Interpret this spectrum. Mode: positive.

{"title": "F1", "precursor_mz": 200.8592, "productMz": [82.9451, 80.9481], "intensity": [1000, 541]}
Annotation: Likely inorganic or metal-containing ion. Estimated probability 0.80. RT 40 s.

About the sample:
Source given for the study: environmental samples
Instrument: Q Exactive
Preparation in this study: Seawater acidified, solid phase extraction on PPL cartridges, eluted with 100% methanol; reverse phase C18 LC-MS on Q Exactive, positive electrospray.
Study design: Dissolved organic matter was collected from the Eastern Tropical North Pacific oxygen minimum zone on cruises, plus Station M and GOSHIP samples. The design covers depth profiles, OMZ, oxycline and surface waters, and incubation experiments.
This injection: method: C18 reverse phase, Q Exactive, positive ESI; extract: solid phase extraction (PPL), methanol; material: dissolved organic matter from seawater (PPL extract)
Dataset: Lab ETNP 2017 and 2018
Repository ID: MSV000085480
